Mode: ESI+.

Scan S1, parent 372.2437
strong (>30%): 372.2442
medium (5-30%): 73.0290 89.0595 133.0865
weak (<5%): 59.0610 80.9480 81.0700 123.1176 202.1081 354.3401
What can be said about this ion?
Fragments with one fitting formula: 133.0865 C6H13O3+, 123.1176 C9H15+, 89.0595 C4H9O2+, 81.0700 C6H9+, 73.0290 C3H5O2+, 59.0610 C2H7N2+. tR 243 s.

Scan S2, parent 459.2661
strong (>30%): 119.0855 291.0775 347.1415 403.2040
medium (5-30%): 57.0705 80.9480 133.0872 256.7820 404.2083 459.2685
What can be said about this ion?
Candidate ion formulas, none certain: C29H35N2O3+, score 0.08. Neutral losses: C4H8 to 403.2040. Fragments with one fitting formula: 119.0855 C9H11+, 57.0705 C4H9+. tR 268 s.

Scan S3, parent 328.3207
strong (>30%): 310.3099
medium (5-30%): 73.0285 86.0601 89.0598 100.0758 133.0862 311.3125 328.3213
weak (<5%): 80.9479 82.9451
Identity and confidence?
C20H42NO2+; most likely C20H41NO2 as [M+H]+. No structure assigned. tR 276 s.
Fragment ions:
  328.3213 C20H42NO2+ (precursor)
  310.3099 C20H40NO+ (H2O lost)
  100.0758 C5H10NO+
  86.0601 C4H8NO+
  73.0285 C3H5O2+

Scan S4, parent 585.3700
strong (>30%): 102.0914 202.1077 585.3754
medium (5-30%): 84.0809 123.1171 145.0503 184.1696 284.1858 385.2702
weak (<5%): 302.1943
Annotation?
Ion formula probably C30H53N2O9+. tR 497 s.
Chance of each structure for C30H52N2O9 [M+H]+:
  10% CC1(C)CC(OC(=O)CCC(=O)OC2CC(C)(C)N(CCOC(=O)CCC(=O)O)C(C)(C)C2)CC(C)(C)N1CCO (in silico)
  90% none of these
Fragment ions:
  585.3754 C30H53N2O9+ (precursor)
  385.2702 C20H37N2O5+
  284.1858 C15H26NO4+
  202.1077 C9H16NO4+
  184.1696 C11H22NO+
  145.0503 C6H9O4+
  123.1171 C9H15+
  102.0914 C5H12NO+
  84.0809 C5H10N+

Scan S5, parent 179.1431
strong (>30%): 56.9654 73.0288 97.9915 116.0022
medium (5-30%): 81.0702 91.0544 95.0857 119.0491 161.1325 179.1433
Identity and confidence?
Ion formula C12H19O+; adduct and structure open. A better scan would help confirm this. Much of the strong signal is not assigned to this ion. tR 180 s.

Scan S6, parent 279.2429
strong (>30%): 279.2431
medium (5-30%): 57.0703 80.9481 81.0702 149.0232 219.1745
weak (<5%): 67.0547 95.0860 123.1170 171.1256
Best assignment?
Fragments with one fitting formula: 123.1170 C9H15+, 95.0860 C7H11+, 81.0702 C6H9+, 67.0547 C5H7+, 57.0703 C4H9+. tR 269 s.

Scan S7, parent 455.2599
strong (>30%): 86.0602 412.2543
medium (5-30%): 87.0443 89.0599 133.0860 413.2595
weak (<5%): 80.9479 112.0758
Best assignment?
Candidate ion formulas, none certain: C19H39N2O10+, score 0.19. Neutral losses: HNCO to 412.2543. Fragments with one fitting formula: 89.0599 C4H9O2+, 87.0443 C4H7O2+, 86.0602 C4H8NO+. tR 108 s.

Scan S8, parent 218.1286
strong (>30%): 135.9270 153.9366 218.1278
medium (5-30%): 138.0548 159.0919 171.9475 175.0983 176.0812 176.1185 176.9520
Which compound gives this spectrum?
Neutral losses: C2H2O to 176.1185, C3H6 to 176.0812. Fragments with one fitting formula: 159.0919 C10H11N2+. tR 430 s.

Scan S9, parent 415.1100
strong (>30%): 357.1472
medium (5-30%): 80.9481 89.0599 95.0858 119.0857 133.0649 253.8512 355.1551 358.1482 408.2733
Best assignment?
Fragments with one fitting formula: 119.0857 C9H11+, 95.0858 C7H11+, 89.0599 C4H9O2+. tR 257 s.

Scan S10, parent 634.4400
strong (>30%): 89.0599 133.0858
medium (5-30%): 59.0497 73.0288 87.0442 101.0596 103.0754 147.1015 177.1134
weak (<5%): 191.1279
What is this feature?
C29H64NO13+; most likely C29H60O13 as [M+NH4]+. No structure assigned. Class: Organooxygen compounds. tR 164 s.
Chance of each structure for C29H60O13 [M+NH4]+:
  14% CCCCOCCOCCOCCOCCOCCOCCOCCOCCOCCOCCOCCOCCOC
  86% none of these
Fragment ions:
  191.1279 C9H19O4+
  177.1134 C8H17O4+
  147.1015 C7H15O3+
  133.0858 C6H13O3+
  103.0754 C5H11O2+
  101.0596 C5H9O2+
  89.0599 C4H9O2+
  87.0442 C4H7O2+
  73.0288 C3H5O2+
  59.0497 C3H7O+

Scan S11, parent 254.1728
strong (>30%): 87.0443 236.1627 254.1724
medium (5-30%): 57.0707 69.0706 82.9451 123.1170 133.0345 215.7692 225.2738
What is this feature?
Ion formula probably C12H25NNaO3+. tR 181 s.
Fragment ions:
  254.1724 C12H25NNaO3+ (precursor)
  236.1627 C12H23NNaO2+ (H2O lost)
  123.1170 C9H15+
  87.0443 C4H7O2+
  69.0706 C5H9+
  57.0707 C4H9+

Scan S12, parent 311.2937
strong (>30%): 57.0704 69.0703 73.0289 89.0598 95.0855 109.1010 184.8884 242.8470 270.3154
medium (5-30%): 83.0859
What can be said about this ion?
C20H39O2+; most likely C20H38O2 as [M+H]+. No structure assigned. tR 313 s.
Chance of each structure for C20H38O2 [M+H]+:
  38% oleyl acetate, CCCCCCCCC=CCCCCCCCCOC(C)=O
  3% Vaccenyl acetate, CCCCCCC=CCCCCCCCCCCOC(C)=O
  59% none of these
Fragment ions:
  109.1010 C8H13+
  95.0855 C7H11+
  83.0859 C6H11+
  73.0289 C3H5O2+
  69.0703 C5H9+
  57.0704 C4H9+

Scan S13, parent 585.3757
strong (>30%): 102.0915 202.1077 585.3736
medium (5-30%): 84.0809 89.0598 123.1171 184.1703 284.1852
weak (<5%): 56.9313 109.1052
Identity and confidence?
Ion formula probably C30H53N2O9+. tR 180 s.
Chance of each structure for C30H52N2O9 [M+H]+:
  10% CC1(C)CC(OC(=O)CCC(=O)OC2CC(C)(C)N(CCOC(=O)CCC(=O)O)C(C)(C)C2)CC(C)(C)N1CCO (in silico)
  90% none of these
Fragment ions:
  585.3736 C30H53N2O9+ (precursor)
  284.1852 C15H26NO4+
  202.1077 C9H16NO4+
  184.1703 C11H22NO+
  123.1171 C9H15+
  102.0915 C5H12NO+
  89.0598 C4H9O2+
  84.0809 C5H10N+

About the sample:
Source given for the study: environmental samples
Instrument: Q Exactive
Preparation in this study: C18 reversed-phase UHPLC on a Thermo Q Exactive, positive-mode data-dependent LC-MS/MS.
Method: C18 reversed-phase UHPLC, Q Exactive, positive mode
Title: EMP 500 Metabolomics
Keywords: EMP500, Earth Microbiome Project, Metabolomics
